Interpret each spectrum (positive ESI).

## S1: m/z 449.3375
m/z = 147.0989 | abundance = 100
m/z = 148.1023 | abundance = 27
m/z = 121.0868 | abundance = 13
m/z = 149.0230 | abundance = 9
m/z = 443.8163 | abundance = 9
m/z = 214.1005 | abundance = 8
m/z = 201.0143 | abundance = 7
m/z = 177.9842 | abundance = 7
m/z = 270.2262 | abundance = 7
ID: Ion formula C26H45N2O4+; adduct and structure open. A better scan would help confirm this. Some main peaks are unassigned, so the spectrum may be mixed. Observed at 711 s.

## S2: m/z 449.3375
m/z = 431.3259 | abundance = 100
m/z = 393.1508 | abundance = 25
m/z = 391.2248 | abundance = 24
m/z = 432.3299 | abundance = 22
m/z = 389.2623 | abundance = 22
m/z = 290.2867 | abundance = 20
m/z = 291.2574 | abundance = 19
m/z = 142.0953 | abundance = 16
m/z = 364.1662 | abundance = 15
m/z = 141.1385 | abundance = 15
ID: Ion formula C26H45N2O4+; adduct and structure open. Observed at 712 s.

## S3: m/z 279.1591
m/z = 149.0235 | abundance = 100 | assignment = C8H5O3+
m/z = 279.1555 | abundance = 3
ID: Ion C16H23O4+, likely [M+H]+ of C16H22O4; structure open. Class: Benzene and substituted derivatives. Confidence 0.84. Observed at 713 s.
Ranked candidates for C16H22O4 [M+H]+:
- Dibutyl phthalate, CCCCOC(=O)c1ccccc1C(=O)OCCCC: 0.34
- Diisobutyl phthalate, CC(C)COC(=O)c1ccccc1C(=O)OCC(C)C: 0.05
- Octyl hydrogen phthalate, CCCCCCCCOC(=O)c1ccccc1C(=O)O: 0.05
- none of these: 0.56

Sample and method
MS platform: LTQ Velos ETD
Method: LC-MS/MS lipidomics, positive mode
Run type: pooled QC
Title: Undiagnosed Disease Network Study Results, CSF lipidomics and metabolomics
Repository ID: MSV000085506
